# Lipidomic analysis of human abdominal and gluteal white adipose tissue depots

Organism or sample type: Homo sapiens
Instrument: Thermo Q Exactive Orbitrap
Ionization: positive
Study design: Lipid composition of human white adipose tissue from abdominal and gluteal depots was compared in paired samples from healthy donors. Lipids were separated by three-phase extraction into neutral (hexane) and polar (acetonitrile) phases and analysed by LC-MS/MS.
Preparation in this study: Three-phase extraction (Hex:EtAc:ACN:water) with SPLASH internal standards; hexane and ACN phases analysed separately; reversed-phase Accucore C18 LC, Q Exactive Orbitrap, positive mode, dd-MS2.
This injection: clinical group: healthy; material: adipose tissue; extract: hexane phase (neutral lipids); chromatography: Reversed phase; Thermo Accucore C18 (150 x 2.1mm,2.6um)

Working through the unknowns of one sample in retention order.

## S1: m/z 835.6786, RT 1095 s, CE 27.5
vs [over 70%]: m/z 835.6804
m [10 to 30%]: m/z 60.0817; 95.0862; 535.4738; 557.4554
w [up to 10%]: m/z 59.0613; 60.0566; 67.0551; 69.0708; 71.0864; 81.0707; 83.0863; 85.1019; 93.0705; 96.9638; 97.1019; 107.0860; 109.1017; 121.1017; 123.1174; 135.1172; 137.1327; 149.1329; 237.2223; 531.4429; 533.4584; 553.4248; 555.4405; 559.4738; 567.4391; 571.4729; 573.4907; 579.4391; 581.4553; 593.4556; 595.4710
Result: Ion formula C52H92NaO6+; adduct and structure open. This scan alone may not settle the call. Estimated probability 0.90.
Annotated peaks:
- m/z 67.0551 C5H7+
- m/z 69.0708 C5H9+
- m/z 71.0864 C5H11+
- m/z 81.0707 C6H9+
- m/z 83.0863 C6H11+
- m/z 85.1019 C6H13+
- m/z 93.0705 C7H9+
- m/z 95.0862 C7H11+
- m/z 97.1019 C7H13+
- m/z 107.0860 C8H11+
- m/z 109.1017 C8H13+
- m/z 137.1327 C10H17+
- m/z 237.2223 C16H29O+
- m/z 553.4248 C34H58NaO4+
- m/z 555.4405 C34H60NaO4+
- m/z 557.4554 C34H62NaO4+
- m/z 571.4729 C35H64NaO4+
- m/z 581.4553 C36H62NaO4+
- m/z 593.4556 C37H62NaO4+
- m/z 595.4710 C37H64NaO4+
- m/z 835.6804 C52H92NaO6+ precursor

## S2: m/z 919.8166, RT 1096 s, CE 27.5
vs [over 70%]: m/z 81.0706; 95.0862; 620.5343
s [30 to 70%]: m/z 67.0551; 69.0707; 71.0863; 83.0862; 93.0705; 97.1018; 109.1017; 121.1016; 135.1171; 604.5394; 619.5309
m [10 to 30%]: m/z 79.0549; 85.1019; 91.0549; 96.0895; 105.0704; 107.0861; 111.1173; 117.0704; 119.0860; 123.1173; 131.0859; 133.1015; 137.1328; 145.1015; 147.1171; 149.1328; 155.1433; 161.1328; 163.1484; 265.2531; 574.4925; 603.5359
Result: Ion formula probably C57H108NO7+.

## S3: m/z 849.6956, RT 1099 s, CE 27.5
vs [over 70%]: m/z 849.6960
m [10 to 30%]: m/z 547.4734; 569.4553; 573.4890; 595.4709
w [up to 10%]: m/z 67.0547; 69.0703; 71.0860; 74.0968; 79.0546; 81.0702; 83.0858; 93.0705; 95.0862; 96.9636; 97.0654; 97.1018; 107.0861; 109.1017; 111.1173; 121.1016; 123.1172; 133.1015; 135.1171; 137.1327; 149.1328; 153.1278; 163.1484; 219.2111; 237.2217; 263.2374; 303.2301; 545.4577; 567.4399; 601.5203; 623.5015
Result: Ion formula probably C53H94NaO6+.
Annotated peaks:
- m/z 67.0547 C5H7+
- m/z 69.0703 C5H9+
- m/z 71.0860 C5H11+
- m/z 79.0546 C6H7+
- m/z 81.0702 C6H9+
- m/z 83.0858 C6H11+
- m/z 93.0705 C7H9+
- m/z 95.0862 C7H11+
- m/z 97.1018 C7H13+
- m/z 107.0861 C8H11+
- m/z 109.1017 C8H13+
- m/z 111.1173 C8H15+
- m/z 137.1327 C10H17+
- m/z 163.1484 C12H19+
- m/z 219.2111 C16H27+
- m/z 237.2217 C16H29O+
- m/z 263.2374 C18H31O+
- m/z 303.2301 C18H32NaO2+
- m/z 567.4399 C35H60NaO4+
- m/z 569.4553 C35H62NaO4+
- m/z 595.4709 C37H64NaO4+
- m/z 849.6960 C53H94NaO6+ precursor

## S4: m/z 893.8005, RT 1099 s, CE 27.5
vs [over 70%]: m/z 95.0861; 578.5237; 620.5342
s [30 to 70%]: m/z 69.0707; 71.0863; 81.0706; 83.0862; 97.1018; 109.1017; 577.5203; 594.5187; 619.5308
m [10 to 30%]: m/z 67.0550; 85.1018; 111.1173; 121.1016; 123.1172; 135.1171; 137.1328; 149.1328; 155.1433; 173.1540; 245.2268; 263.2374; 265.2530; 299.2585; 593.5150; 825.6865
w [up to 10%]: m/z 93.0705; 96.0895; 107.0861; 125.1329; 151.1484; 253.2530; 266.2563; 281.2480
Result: Ion formula C55H106NO7+; adduct and structure open. Likely class: Glycerolipids. The selected precursor is its M+1 isotope peak. Estimated probability 0.95.

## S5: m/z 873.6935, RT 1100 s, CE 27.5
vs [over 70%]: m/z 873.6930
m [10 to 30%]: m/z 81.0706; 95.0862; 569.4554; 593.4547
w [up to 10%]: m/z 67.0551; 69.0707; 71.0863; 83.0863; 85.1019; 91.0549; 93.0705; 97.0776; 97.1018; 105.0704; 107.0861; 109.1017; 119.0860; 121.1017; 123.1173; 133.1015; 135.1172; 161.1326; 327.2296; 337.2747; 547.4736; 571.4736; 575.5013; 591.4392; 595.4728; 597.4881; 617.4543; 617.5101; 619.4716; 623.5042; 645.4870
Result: Small ions: 133.1015 C10H13+, 119.0860 C9H11+, 109.1017 C8H13+, 107.0861 C8H11+, 105.0704 C8H9+, 97.1018 C7H13+, 95.0862 C7H11+, 93.0705 C7H9+, 91.0549 C7H7+, 85.1019 C6H13+, 83.0863 C6H11+, 81.0706 C6H9+, 71.0863 C5H11+, 69.0707 C5H9+, 67.0551 C5H7+.

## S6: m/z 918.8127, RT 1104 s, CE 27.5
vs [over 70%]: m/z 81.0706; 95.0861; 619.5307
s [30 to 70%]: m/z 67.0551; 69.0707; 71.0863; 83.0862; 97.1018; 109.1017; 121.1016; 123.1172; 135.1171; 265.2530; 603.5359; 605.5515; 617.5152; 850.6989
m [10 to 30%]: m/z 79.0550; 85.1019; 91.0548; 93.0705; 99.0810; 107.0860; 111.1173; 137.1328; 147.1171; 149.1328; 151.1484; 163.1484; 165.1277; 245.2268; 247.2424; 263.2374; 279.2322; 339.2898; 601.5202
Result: Ion formula probably C57H108NO7+.
Annotated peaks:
- m/z 67.0551 C5H7+
- m/z 69.0707 C5H9+
- m/z 71.0863 C5H11+
- m/z 79.0550 C6H7+
- m/z 81.0706 C6H9+
- m/z 83.0862 C6H11+
- m/z 85.1019 C6H13+
- m/z 91.0548 C7H7+
- m/z 93.0705 C7H9+
- m/z 95.0861 C7H11+
- m/z 97.1018 C7H13+
- m/z 99.0810 C6H11O+
- m/z 107.0860 C8H11+
- m/z 109.1017 C8H13+
- m/z 111.1173 C8H15+
- m/z 137.1328 C10H17+
- m/z 147.1171 C11H15+
- m/z 151.1484 C11H19+
- m/z 163.1484 C12H19+
- m/z 165.1277 C11H17O+
- m/z 245.2268 C18H29+
- m/z 263.2374 C18H31O+
- m/z 601.5202 C39H69O4+
- m/z 603.5359 C39H71O4+
- m/z 605.5515 C39H73O4+
- m/z 617.5152 C39H69O5+
- m/z 619.5307 C39H71O5+

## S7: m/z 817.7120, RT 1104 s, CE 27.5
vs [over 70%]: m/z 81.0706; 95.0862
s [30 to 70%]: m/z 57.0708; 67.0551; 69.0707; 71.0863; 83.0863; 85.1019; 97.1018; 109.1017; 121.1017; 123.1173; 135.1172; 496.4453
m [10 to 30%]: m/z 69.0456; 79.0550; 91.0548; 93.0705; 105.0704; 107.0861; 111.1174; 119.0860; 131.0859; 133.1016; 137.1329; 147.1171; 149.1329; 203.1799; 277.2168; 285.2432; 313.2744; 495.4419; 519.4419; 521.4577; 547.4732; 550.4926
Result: Ion formula probably C51H94NO6+.

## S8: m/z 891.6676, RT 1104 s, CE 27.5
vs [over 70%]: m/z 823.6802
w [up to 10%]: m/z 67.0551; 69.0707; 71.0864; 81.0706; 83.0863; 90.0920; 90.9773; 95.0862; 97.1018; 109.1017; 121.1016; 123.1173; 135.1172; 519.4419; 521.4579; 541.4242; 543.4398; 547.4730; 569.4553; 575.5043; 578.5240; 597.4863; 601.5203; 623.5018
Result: Small ions: 95.0862 C7H11+, 90.0920 C4H12NO+, 81.0706 C6H9+.

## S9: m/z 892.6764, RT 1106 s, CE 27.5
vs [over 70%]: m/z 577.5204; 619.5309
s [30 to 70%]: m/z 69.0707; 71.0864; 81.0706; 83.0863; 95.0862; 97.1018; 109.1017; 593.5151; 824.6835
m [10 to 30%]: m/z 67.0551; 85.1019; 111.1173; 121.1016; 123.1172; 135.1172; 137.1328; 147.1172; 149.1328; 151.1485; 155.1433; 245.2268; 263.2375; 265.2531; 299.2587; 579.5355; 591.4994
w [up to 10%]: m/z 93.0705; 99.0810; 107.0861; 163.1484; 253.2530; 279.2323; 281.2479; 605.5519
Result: Small ions: 163.1484 C12H19+, 151.1485 C11H19+, 147.1172 C11H15+, 137.1328 C10H17+, 111.1173 C8H15+, 109.1017 C8H13+, 107.0861 C8H11+, 99.0810 C6H11O+, 97.1018 C7H13+, 95.0862 C7H11+, 93.0705 C7H9+, 85.1019 C6H13+, 83.0863 C6H11+, 81.0706 C6H9+, 71.0864 C5H11+, 69.0707 C5H9+, 67.0551 C5H7+. The spectrum may be mixed.

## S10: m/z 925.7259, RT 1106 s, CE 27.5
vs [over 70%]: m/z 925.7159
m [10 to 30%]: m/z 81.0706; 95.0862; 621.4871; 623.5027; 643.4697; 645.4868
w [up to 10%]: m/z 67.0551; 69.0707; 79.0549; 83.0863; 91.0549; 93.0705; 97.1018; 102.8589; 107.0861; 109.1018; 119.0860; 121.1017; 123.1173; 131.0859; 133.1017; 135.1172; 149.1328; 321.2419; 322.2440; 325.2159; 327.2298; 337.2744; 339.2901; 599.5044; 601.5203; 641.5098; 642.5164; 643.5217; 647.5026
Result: Small ions: 133.1017 C10H13+, 131.0859 C10H11+, 119.0860 C9H11+, 109.1018 C8H13+, 107.0861 C8H11+, 97.1018 C7H13+, 95.0862 C7H11+, 93.0705 C7H9+, 91.0549 C7H7+, 83.0863 C6H11+, 81.0706 C6H9+, 79.0549 C6H7+, 69.0707 C5H9+, 67.0551 C5H7+.

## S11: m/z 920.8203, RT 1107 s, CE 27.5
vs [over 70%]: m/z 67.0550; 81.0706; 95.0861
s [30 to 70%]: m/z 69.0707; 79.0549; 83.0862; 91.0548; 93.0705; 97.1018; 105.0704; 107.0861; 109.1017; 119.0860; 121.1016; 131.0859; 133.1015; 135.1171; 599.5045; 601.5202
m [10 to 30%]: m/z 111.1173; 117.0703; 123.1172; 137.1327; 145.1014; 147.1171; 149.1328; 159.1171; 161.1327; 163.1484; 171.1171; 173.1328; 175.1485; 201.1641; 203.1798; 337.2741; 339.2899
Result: Ion formula probably C57H108NO7+. The spectrum may be mixed.

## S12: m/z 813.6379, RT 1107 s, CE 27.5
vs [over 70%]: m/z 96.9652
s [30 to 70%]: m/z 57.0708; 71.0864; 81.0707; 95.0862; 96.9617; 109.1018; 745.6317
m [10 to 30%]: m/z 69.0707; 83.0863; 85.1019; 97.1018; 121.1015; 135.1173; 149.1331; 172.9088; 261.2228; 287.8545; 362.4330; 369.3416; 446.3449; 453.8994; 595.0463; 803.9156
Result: Ion formula probably C47H90O8P+. This scan alone may not settle the call. Estimated probability 0.71.
Annotated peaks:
- m/z 57.0708 C4H9+
- m/z 69.0707 C5H9+
- m/z 71.0864 C5H11+
- m/z 81.0707 C6H9+
- m/z 83.0863 C6H11+
- m/z 85.1019 C6H13+
- m/z 95.0862 C7H11+
- m/z 97.1018 C7H13+
- m/z 109.1018 C8H13+
- m/z 261.2228 C18H29O+

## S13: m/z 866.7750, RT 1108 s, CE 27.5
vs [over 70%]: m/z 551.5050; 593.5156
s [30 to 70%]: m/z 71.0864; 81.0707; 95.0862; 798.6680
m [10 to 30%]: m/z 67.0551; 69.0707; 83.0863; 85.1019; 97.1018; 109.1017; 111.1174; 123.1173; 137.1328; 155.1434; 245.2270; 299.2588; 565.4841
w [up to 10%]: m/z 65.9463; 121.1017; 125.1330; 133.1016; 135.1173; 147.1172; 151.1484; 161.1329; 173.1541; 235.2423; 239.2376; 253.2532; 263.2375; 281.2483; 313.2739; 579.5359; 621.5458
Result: Small ions: 137.1328 C10H17+, 111.1174 C8H15+, 109.1017 C8H13+, 97.1018 C7H13+, 95.0862 C7H11+, 85.1019 C6H13+, 83.0863 C6H11+, 81.0707 C6H9+, 71.0864 C5H11+, 69.0707 C5H9+, 67.0551 C5H7+. The spectrum may be mixed.

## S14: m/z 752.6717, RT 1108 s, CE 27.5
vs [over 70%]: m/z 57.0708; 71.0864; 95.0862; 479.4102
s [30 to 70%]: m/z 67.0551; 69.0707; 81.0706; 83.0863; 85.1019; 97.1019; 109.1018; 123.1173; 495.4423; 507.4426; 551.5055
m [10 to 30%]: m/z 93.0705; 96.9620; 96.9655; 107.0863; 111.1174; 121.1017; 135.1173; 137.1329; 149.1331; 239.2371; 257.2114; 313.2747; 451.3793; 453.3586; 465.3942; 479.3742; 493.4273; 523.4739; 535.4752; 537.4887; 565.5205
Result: Small ions: 137.1329 C10H17+, 111.1174 C8H15+, 109.1018 C8H13+, 107.0863 C8H11+, 97.1019 C7H13+, 95.0862 C7H11+, 93.0705 C7H9+, 85.1019 C6H13+, 83.0863 C6H11+, 81.0706 C6H9+, 71.0864 C5H11+, 69.0707 C5H9+, 67.0551 C5H7+, 57.0708 C4H9+.

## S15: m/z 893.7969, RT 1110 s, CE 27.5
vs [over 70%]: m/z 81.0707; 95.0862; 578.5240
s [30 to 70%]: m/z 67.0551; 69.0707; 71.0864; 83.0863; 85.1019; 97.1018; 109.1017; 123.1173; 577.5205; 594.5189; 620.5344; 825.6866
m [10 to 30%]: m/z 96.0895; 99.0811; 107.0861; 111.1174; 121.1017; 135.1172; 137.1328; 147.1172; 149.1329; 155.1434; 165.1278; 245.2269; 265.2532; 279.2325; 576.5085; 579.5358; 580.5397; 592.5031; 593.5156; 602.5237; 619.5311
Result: Small ions: 147.1172 C11H15+, 137.1328 C10H17+, 111.1174 C8H15+, 109.1017 C8H13+, 107.0861 C8H11+, 99.0811 C6H11O+, 97.1018 C7H13+, 95.0862 C7H11+, 85.1019 C6H13+, 83.0863 C6H11+, 81.0707 C6H9+, 71.0864 C5H11+, 69.0707 C5H9+, 67.0551 C5H7+.

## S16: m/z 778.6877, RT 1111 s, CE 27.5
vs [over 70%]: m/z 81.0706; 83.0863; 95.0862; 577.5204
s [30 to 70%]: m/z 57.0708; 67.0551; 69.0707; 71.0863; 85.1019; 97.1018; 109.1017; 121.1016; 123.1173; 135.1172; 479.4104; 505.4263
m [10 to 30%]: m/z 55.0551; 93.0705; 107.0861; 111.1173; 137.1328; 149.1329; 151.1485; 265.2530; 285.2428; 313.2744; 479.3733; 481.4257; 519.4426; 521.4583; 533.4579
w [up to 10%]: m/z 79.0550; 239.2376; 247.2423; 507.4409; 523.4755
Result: Small ions: 151.1485 C11H19+, 137.1328 C10H17+, 111.1173 C8H15+, 109.1017 C8H13+, 107.0861 C8H11+, 97.1018 C7H13+, 95.0862 C7H11+, 93.0705 C7H9+, 85.1019 C6H13+, 83.0863 C6H11+, 81.0706 C6H9+, 79.0550 C6H7+, 71.0863 C5H11+, 69.0707 C5H9+, 67.0551 C5H7+, 57.0708 C4H9+, 55.0551 C4H7+.
